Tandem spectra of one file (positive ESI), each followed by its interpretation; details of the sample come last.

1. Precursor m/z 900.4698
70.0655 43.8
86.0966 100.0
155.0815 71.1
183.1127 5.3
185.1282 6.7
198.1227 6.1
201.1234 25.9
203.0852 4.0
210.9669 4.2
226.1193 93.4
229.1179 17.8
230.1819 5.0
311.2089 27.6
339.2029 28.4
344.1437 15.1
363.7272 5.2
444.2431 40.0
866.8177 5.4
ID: Low-mass fragments fit 155.0815 C7H11N2O2+, 86.0966 C5H12N+, 70.0655 C4H8N+. Formula: undetermined. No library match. It comes off at 186 s.

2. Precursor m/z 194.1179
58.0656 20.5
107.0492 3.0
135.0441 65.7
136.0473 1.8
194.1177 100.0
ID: Tentatively (4-carboxyphenyl)methyl-trimethylazanium, C[N+](C)(C)Cc1ccc(C(=O)O)cc1 (C11H16NO2, [M]+). (p = 0.58). It comes off at 189 s.
Ranked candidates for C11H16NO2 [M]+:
- (4-carboxyphenyl)methyl-trimethylazanium, C[N+](C)(C)Cc1ccc(C(=O)O)cc1 0.58
- (3-carboxyphenyl)methyl-trimethylazanium, C[N+](C)(C)Cc1cccc(C(=O)O)c1 0.06
- something else 0.36
Peak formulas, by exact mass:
- 194.1177: precursor
- 135.0441: C8H7O2+
- 107.0492: C7H7O+
- 58.0656: C3H8N+

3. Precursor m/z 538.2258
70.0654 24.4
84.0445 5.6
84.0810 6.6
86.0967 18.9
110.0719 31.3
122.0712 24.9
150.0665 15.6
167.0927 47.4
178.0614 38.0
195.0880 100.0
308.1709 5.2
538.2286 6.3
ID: Low-mass fragments fit 122.0712 C6H8N3+, 86.0967 C5H12N+, 84.0810 C5H10N+, 84.0445 C4H6NO+, 70.0654 C4H8N+. Formula: undetermined. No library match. It comes off at 215 s.

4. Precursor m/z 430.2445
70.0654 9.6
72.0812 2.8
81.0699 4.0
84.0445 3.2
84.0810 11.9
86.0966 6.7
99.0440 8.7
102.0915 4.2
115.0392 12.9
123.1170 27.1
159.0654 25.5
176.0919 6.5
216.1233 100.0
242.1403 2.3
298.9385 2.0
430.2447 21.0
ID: Likely COC(=O)CCC(=O)OCCN1C(C)(C)CC(OC(=O)CCC(=O)OC)CC1(C)C (C21H35NO8, [M+H]+). Likely class: Carboxylic acids and derivatives. (p = 0.77). It comes off at 183 s.
Ranked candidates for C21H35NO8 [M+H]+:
- COC(=O)CCC(=O)OCCN1C(C)(C)CC(OC(=O)CCC(=O)OC)CC1(C)C 0.77
- something else 0.23
Peak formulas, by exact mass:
- 430.2447: precursor
- 216.1233: C10H18NO4+
- 176.0919: C7H14NO4+
- 159.0654: C7H11O4+ (*CCOC(=O)CCC(=O)OC)
- 123.1170: C9H15+
- 115.0392: C5H7O3+ (*C(=O)CCC(=O)OC)
- 102.0915: C5H12NO+
- 99.0440: C5H7O2+
- 86.0966: C5H12N+
- 84.0810: C5H10N+ tetrahydropyridinium (piperidine type)
- 70.0654: C4H8N+

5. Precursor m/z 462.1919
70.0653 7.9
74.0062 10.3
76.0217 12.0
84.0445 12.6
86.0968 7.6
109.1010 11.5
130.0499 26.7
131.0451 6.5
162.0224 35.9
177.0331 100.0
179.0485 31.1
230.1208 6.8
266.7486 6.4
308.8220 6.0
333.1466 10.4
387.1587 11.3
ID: Ion C19H32N3O8S+, likely [M+H]+ of C19H31N3O8S; structure open. Likely class: Carboxylic acids and derivatives. (p = 0.87). It comes off at 196 s.
Peak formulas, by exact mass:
- 387.1587: C17H27N2O6S+
- 333.1466: C14H25N2O5S+
- 230.1208: C11H20NO2S+
- 162.0224: C5H8NO3S+
- 131.0451: C4H7N2O3+
- 130.0499: C5H8NO3+
- 109.1010: C8H13+
- 86.0968: C5H12N+
- 84.0445: C4H6NO+
- 76.0217: C2H6NS+
- 74.0062: C2H4NS+
- 70.0653: C4H8N+

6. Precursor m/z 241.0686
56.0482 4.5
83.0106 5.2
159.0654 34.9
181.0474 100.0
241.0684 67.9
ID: Tentatively triacetin, CC(=O)OCC(COC(C)=O)OC(C)=O (C9H14O6, [M+Na]+). Likely class: Glycerolipids. (p = 0.69). It comes off at 184 s.
Ranked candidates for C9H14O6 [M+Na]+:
- triacetin, CC(=O)OCC(COC(C)=O)OC(C)=O 0.69
- something else 0.31
Peak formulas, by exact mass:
- 241.0684: precursor
- 181.0474: C7H10NaO4+
- 159.0654: C7H11O4+
- 83.0106: C2H4NaO2+

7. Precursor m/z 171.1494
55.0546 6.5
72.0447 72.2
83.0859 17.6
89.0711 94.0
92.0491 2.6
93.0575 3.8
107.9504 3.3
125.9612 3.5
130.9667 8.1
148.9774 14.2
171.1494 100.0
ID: Ion C9H19N2O+, likely [M+H]+ of C9H18N2O; structure open. (p = 0.89). It comes off at 188 s.
Ranked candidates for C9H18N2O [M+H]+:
- 3-Cyclohexyl-1,1-dimethylurea, CN(C)C(=O)NC1CCCCC1 0.28
- something else 0.72
Peak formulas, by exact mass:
- 171.1494: precursor
- 89.0711: C3H9N2O+
- 83.0859: C6H11+
- 72.0447: C3H6NO+
- 55.0546: C4H7+

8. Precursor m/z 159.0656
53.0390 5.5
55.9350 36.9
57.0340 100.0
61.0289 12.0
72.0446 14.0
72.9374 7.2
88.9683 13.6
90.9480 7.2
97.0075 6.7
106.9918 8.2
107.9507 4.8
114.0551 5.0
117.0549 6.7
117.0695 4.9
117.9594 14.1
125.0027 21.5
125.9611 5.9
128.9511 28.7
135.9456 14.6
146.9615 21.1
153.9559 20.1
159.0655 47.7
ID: Best ion formula, uncertain: C7H11O4+. It comes off at 202 s.

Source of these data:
Source: Mus musculus
MS platform: Q Exactive
Run details: extract: methanol-water (1:1); material: liver; method: reverse phase C18, positive ESI, Q Exactive
Title: ABX 3D Mouse Plates 1-16
Keywords: 3DMouse
